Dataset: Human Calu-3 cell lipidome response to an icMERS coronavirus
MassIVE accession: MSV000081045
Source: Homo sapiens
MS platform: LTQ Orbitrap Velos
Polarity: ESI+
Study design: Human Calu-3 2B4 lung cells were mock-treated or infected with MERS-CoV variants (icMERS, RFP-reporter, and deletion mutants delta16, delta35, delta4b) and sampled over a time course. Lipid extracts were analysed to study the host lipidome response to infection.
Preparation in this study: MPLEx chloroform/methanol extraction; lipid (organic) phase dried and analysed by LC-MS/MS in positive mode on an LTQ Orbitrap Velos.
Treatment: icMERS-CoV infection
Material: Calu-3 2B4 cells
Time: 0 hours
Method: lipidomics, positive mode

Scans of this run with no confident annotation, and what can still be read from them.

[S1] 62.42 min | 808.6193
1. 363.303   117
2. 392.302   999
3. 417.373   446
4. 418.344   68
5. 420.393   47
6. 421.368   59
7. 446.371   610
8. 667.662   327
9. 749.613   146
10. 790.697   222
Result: Ion formula C47H87NO7P+; adduct and structure open. A better scan would help confirm this.

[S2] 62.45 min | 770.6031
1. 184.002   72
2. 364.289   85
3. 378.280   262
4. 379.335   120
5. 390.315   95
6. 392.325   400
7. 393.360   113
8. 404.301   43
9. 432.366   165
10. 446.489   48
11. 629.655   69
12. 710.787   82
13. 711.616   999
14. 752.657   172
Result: Best ion formula, uncertain: C44H85NO7P+.

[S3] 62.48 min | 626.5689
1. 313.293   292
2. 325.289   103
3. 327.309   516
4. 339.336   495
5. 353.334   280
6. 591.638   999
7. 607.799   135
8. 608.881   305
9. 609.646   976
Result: Best ion formula, uncertain: C38H76NO5+. A better scan would help confirm this. Much of the strong signal is not assigned to this ion.

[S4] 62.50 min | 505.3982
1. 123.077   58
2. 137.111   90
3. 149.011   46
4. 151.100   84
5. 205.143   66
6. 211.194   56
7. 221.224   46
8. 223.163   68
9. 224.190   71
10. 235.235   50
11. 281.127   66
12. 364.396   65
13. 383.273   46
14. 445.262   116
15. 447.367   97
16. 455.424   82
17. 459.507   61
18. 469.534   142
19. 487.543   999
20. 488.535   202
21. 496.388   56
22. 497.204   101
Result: Best ion formula, uncertain: C30H53N2O4+. A better scan would help confirm this.

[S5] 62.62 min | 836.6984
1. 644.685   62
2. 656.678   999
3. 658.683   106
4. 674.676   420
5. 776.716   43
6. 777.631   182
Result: Ion formula C50H94NO8+; adduct and structure open. A better scan would help confirm this.

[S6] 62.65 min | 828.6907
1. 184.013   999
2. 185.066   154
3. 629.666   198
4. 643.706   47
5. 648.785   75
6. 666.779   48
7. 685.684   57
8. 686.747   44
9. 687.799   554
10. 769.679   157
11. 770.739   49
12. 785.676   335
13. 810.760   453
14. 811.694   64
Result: Best ion formula, uncertain: C48H94NO9+. A better scan would help confirm this. Much of the strong signal is not assigned to this ion.

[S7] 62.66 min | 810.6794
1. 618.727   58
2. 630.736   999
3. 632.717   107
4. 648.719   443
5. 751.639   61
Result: Ion formula C48H92NO8+; adduct and structure open. A better scan would help confirm this. Much of the strong signal is not assigned to this ion.

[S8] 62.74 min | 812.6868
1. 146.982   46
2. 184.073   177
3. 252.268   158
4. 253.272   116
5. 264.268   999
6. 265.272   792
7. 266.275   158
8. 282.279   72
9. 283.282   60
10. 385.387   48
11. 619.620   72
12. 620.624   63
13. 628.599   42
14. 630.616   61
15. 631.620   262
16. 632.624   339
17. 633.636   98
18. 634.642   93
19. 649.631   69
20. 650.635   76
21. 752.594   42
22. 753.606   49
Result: Tentatively the lipid PC O-40:1 (C48H96NO7P, [M+H-H2O]+). This ion alone may not settle the call.
Peak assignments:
- m/z 184.073 C5H15NO4P+
- m/z 252.268 C17H34N+
- m/z 264.268 C18H34N+
- m/z 282.279 C18H36NO+
- m/z 630.616 C42H80NO2+

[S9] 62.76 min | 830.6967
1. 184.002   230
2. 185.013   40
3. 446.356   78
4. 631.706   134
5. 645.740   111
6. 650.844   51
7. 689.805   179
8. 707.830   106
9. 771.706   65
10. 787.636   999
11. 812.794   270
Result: Ion formula C48H97NO7P+; adduct and structure open. A better scan would help confirm this. Much of the strong signal is not assigned to this ion.

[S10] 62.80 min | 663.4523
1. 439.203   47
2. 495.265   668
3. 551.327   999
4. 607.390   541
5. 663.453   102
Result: [M+H]+ of C42H63O4P; probably Tris(2,4-di-tert-butylphenyl)phosphate, CC(C)(C)c1ccc(OP(=O)(Oc2ccc(C(C)(C)C)cc2C(C)(C)C)Oc2ccc(C(C)(C)C)cc2C(C)(C)C)c(C(C)(C)C)c1 or a near isomer.
Peak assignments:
- m/z 439.203 C26H32O4P+
- m/z 495.265 C30H40O4P+
- m/z 551.327 C34H48O4P+
- m/z 607.390 C38H56O4P+ loss of C4H8
- m/z 663.453 C42H64O4P+ (precursor)
Ranked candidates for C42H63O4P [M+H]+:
- Tris(2,4-di-tert-butylphenyl)phosphate, CC(C)(C)c1ccc(OP(=O)(Oc2ccc(C(C)(C)C)cc2C(C)(C)C)Oc2ccc(C(C)(C)C)cc2C(C)(C)C)c(C(C)(C)C)c1: 40%
- tris(3,5-ditert-butylphenyl) phosphate, CC(C)(C)c1cc(OP(=O)(Oc2cc(C(C)(C)C)cc(C(C)(C)C)c2)Oc2cc(C(C)(C)C)cc(C(C)(C)C)c2)cc(C(C)(C)C)c1: 4%
- something else: 56%

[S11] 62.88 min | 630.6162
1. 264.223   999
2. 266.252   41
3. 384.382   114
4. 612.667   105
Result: Ion formula C42H80NO2+; adduct and structure open. A better scan would help confirm this.

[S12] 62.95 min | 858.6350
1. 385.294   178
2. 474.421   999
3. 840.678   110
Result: Ion formula C51H89NO7P+; adduct and structure open. A better scan would help confirm this.

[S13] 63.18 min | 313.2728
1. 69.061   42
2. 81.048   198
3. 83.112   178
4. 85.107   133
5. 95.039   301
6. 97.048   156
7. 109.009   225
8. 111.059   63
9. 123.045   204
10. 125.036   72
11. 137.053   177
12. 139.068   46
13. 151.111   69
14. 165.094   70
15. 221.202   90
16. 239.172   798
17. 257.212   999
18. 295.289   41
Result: Precursor loses C4H8 to 257.212.

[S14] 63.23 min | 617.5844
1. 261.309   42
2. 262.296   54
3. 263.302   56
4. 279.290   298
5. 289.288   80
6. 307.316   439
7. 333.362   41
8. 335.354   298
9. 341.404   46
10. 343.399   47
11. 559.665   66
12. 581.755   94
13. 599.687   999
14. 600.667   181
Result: Best ion formula, uncertain: C41H77O3+. A better scan would help confirm this. Much of the strong signal is not assigned to this ion.

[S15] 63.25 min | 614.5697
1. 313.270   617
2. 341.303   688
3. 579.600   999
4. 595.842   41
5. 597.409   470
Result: Best ion formula, uncertain: C37H76NO5+. Much of the strong signal is not assigned to this ion.
